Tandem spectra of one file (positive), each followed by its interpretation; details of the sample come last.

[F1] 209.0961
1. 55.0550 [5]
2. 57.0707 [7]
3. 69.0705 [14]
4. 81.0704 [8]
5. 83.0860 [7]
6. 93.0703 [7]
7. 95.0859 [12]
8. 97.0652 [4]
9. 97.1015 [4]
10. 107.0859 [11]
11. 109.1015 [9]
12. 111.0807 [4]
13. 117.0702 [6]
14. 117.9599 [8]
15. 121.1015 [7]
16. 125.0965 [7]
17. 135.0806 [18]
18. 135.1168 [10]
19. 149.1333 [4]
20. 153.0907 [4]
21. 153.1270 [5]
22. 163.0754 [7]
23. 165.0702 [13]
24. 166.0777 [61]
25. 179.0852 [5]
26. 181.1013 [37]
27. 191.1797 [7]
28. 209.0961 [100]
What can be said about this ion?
The ion is C15H13O+. RT = 9.0 min

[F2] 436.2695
1. 57.0706 [11] = C4H9+
2. 71.0496 [7] = C4H7O+
3. 71.0611 [22]
4. 74.0971 [100]
5. 84.0807 [6]
6. 87.9067 [7]
7. 95.0862 [6] = C7H11+
8. 133.1014 [6] = C10H13+
9. 146.9216 [6]
10. 171.1383 [10] = C10H19O2+
11. 172.1414 [14]
12. 217.9751 [14]
13. 218.0010 [24]
14. 224.1161 [6]
15. 281.2272 [7] = C21H29+
16. 303.3396 [10]
17. 309.2209 [7]
18. 327.2320 [45]
19. 355.2272 [62] = C23H31O3+ (CH7NO3 lost)
20. 373.2379 [29] = C23H33O4+ (CH5NO2 lost)
21. 378.7226 [7]
22. 401.2336 [27] = C24H33O5+ (H2O + NH3 lost)
Annotation?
Best ion formula, uncertain: C24H38NO6+. (p = 0.81). RT = 9.0 min

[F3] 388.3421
1. 57.0706 [15] = C4H9+
2. 58.0739 [3]
3. 71.0496 [7] = C4H7O+
4. 72.0528 [2]
5. 74.0970 [100] = C4H12N+
6. 83.0497 [13] = C5H7O+
7. 84.0530 [3]
8. 89.0601 [4]
9. 101.0598 [6] = C5H9O2+
10. 133.0861 [2]
11. 175.0155 [41]
12. 176.0189 [23]
13. 228.0505 [2]
14. 231.0782 [5]
15. 232.0803 [2]
16. 275.0684 [4]
17. 276.0712 [6]
18. 331.1312 [11]
19. 332.1338 [35]
Best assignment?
Best ion formula, uncertain: C22H46NO4+. (p = 0.80). RT = 9.1 min

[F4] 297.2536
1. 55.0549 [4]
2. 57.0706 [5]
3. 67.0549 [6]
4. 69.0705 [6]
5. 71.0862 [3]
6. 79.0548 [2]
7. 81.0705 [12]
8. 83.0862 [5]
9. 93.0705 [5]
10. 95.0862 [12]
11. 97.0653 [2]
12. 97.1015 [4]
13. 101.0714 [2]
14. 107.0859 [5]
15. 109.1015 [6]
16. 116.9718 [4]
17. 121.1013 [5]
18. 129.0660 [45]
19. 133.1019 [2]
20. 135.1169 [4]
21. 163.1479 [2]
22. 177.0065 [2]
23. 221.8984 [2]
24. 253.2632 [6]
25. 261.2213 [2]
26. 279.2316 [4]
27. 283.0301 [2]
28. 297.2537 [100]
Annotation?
Candidate ion formulas, none certain: C17H33N2O2+ (79% of fragment height). If C17H33N2O2+: peaks explained: 163.1479 C12H19+, 135.1169 C10H15+, 133.1019 C10H13+, 129.0660 C5H9N2O2+, 121.1013 C9H13+, 109.1015 C8H13+, 107.0859 C8H11+, 101.0714 C4H9N2O+, 97.1015 C7H13+, 97.0653 C6H9O+, 95.0862 C7H11+, 93.0705 C7H9+, 83.0862 C6H11+, 81.0705 C6H9+, 79.0548 C6H7+, 71.0862 C5H11+, 69.0705 C5H9+, 67.0549 C5H7+, 57.0706 C4H9+, 55.0549 C4H7+. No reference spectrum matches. RT = 9.1 min

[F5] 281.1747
1. 57.0706 [39] = C4H9+
2. 69.0705 [2]
3. 81.0705 [2]
4. 83.0860 [3]
5. 95.0861 [4]
6. 123.0807 [19] = C8H11O+
7. 137.0959 [2]
8. 165.0910 [100] = C10H13O2+
9. 183.1019 [9] = C10H15O3+ (C6H10O lost)
10. 218.9037 [2]
11. 221.1536 [19] = C14H21O2+ (C2H4O2 lost)
12. 225.1119 [6]
13. 281.1749 [22] = precursor
Identity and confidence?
C16H25O4+; most likely C16H24O4 as [M+H]+. No structure assigned. (p = 0.72). RT = 9.1 min

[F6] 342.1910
1. 55.0550 [27] = C4H7+
2. 57.0706 [35] = C4H9+
3. 67.0550 [4] = C5H7+
4. 69.0705 [37] = C5H9+
5. 71.0859 [6] = C5H11+
6. 74.0970 [34] = C4H12N+
7. 81.0703 [5] = C6H9+
8. 83.0861 [75] = C6H11+
9. 85.0650 [2]
10. 95.0856 [3]
11. 97.1017 [28] = C7H13+
12. 107.0856 [3]
13. 121.1016 [3]
14. 123.0806 [8] = C8H11O+
15. 137.0957 [3]
16. 149.0962 [17] = C10H13O+
17. 153.0903 [2]
18. 165.0912 [63] = C10H13O2+
19. 174.9893 [4]
20. 183.1016 [6] = C10H15O3+
21. 186.2217 [100]
22. 195.1015 [2]
23. 221.1537 [12] = C14H21O2+
24. 224.0997 [3]
25. 225.1114 [2]
26. 281.1754 [9] = C16H25O4+ (CH3NO2 lost)
27. 306.2773 [3]
28. 324.2895 [7]
Which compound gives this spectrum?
C17H28NO6+; most likely C17H27NO6 as [M+H]+. No structure assigned. (p = 0.79). RT = 9.1 min

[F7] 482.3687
1. 57.0342 [100] = C3H5O+
2. 57.0707 [6] = C4H9+
3. 59.0498 [27] = C3H7O+
4. 69.0704 [2]
5. 74.0970 [55]
6. 75.1005 [3]
7. 81.0704 [6] = C6H9+
8. 87.0452 [2]
9. 89.0604 [3]
10. 97.0651 [3]
11. 99.0810 [20] = C6H11O+
12. 101.0966 [3]
13. 115.0753 [13] = C6H11O2+
14. 117.0912 [7] = C6H13O2+
15. 157.1223 [25] = C9H17O2+
16. 222.2789 [3]
Annotation?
Best ion formula, uncertain: C24H52NO8+. Likely class: Organooxygen compounds. (p = 0.90). RT = 9.1 min

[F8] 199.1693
1. 55.0549 [13] = C4H7+
2. 55.9350 [6]
3. 57.0705 [7] = C4H9+
4. 67.0549 [4]
5. 69.0705 [96] = C5H9+
6. 71.0497 [8] = C4H7O+
7. 71.0859 [4]
8. 72.0448 [6]
9. 74.0970 [100]
10. 81.0701 [3]
11. 83.0861 [12] = C6H11+
12. 86.0603 [5]
13. 88.9688 [3]
14. 93.0704 [3]
15. 95.0862 [3]
16. 100.0761 [33]
17. 111.1171 [45] = C8H15+ (C4H8O2 lost)
18. 117.1017 [3]
19. 128.9507 [16]
20. 129.9951 [3]
21. 135.1167 [3]
22. 135.9455 [6]
23. 146.9613 [14]
24. 153.9560 [5]
25. 157.1017 [3]
26. 158.9614 [5]
27. 171.1168 [3]
28. 176.9717 [3]
Best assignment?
Best ion formula, uncertain: C12H23O2+. This spectrum alone may not be enough to confirm it. (p = 0.83). RT = 9.1 min

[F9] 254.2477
1. 55.0549 [6] = C4H7+
2. 57.0707 [8] = C4H9+
3. 67.0548 [4]
4. 69.0705 [14] = C5H9+
5. 70.0737 [2]
6. 71.0861 [2]
7. 72.0450 [100] = C3H6NO+
8. 81.0704 [5] = C6H9+
9. 83.0861 [11] = C6H11+
10. 95.0859 [5] = C7H11+
11. 96.0895 [4]
12. 97.0654 [2]
13. 97.1019 [9] = C7H13+
14. 100.0759 [4] = C5H10NO+
15. 109.1013 [6] = C8H13+
16. 110.1047 [2]
17. 114.0915 [17] = C6H12NO+
18. 125.0964 [2]
19. 128.1074 [14] = C7H14NO+
20. 135.1165 [3]
21. 142.1227 [10] = C8H16NO+
22. 149.1331 [3]
23. 156.1381 [6] = C9H18NO+ (C7H14 lost)
24. 184.1690 [3]
25. 198.1483 [3]
26. 217.9910 [9]
27. 254.2477 [84] = precursor
Which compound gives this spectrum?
C16H32NO+; most likely C16H31NO as [M+H]+. No structure assigned. (p = 0.86). RT = 9.1 min.
Structure candidates for C16H31NO [M+H]+, most likely first: CCCCCCCCCCCCCC=CC=NO (in silico) 0.21; not listed 0.79

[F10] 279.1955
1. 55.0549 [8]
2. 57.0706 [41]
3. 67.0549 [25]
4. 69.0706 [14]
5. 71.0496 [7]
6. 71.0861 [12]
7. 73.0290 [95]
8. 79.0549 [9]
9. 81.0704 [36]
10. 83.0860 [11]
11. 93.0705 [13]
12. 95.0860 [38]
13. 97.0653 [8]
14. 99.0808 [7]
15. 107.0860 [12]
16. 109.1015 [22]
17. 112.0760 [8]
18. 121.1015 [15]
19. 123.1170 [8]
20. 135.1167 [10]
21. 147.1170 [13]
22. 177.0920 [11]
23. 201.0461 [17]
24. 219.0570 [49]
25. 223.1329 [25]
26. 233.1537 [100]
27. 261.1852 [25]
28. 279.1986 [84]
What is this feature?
Losses from the precursor: H2O to 261.1852, C2H6O to 233.1537, C4H8 to 223.1329. By mass alone: 147.1170 C11H15+, 123.1170 C9H15+, 121.1015 C9H13+, 109.1015 C8H13+, 107.0860 C8H11+, 99.0808 C6H11O+, 97.0653 C6H9O+, 95.0860 C7H11+, 93.0705 C7H9+, 83.0860 C6H11+, 81.0704 C6H9+, 79.0549 C6H7+, 73.0290 C3H5O2+, 71.0861 C5H11+, 71.0496 C4H7O+, 67.0549 C5H7+, 55.0549 C4H7+. No confident formula. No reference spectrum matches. RT = 9.1 min

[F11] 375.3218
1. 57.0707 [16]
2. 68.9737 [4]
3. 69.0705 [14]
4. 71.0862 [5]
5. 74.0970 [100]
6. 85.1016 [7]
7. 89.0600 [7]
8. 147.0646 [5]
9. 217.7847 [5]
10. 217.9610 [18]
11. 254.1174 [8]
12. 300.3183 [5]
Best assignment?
Candidate ion formulas, none certain: C20H43N2O4+ (52% of fragment height). If C20H43N2O4+: peaks explained: 85.1016 C6H13+, 74.0970 C4H12N+, 71.0862 C5H11+, 69.0705 C5H9+, 57.0707 C4H9+. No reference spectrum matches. RT = 9.2 min

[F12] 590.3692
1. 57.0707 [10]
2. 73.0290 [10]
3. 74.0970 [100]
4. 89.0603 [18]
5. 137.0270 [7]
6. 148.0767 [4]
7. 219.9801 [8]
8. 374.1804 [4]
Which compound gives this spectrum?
By mass alone: 89.0603 C4H9O2+, 74.0970 C4H12N+, 73.0290 C3H5O2+. Often a marker: 89.0603 (polyethylene glycol unit); isomers are possible. No confident formula. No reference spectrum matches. RT = 9.2 min

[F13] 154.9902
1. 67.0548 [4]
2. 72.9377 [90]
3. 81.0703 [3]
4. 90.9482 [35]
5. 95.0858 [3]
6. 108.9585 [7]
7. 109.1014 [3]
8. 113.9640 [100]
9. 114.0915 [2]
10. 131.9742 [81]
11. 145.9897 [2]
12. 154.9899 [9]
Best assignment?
Likely inorganic or metal-containing ion. (p = 0.80). RT = 9.2 min

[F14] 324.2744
1. 55.0550 [15] = C4H7+
2. 57.0706 [31] = C4H9+
3. 73.0654 [8] = C4H9O+
4. 83.0861 [10] = C6H11+
5. 89.0602 [100] = C4H9O2+
6. 101.0965 [36] = C6H13O+
7. 107.0707 [3]
8. 117.0913 [3]
9. 133.0861 [9] = C6H13O3+
10. 145.1224 [24] = C8H17O2+
11. 177.1121 [3]
12. 189.1482 [3]
13. 195.1230 [4]
14. 251.1852 [5]
Identity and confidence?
Tentatively 1-[2-[2-[2-(2-butoxyethoxy)ethoxy]ethoxy]ethoxy]butane, CCCCOCCOCCOCCOCCOCCCC (C16H34O5, [M+NH4]+). Likely class: Organooxygen compounds. (p = 0.60). RT = 9.2 min.
Structure candidates for C16H34O5 [M+NH4]+, most likely first: 1-[2-[2-[2-(2-butoxyethoxy)ethoxy]ethoxy]ethoxy]butane, CCCCOCCOCCOCCOCCOCCCC 0.60; not listed 0.40

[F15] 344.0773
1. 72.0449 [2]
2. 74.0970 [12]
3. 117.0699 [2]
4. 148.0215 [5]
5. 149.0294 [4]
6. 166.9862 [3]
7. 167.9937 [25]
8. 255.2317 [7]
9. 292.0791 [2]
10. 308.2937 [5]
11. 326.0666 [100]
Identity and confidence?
By mass alone: 74.0970 C4H12N+. Candidate ion formulas, none certain: C17H14NO7+ (59% of fragment height). Top candidate: [M+H]+ of C17H13NO7. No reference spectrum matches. RT = 9.2 min

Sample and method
Mass spectrometer: Q Exactive HF
Preparation in this study: Culture supernatant extracted by solid phase extraction (PPL); untargeted LC-MS/MS on Q Exactive HF.
Study design: Exo-metabolomics of culture supernatant from iron oxidizing bacteria, compared with medium blanks. Supernatants were solid phase extracted and analysed by untargeted LC-MS/MS.
Extract: solid phase extraction (PPL)
Run type: medium control
Title: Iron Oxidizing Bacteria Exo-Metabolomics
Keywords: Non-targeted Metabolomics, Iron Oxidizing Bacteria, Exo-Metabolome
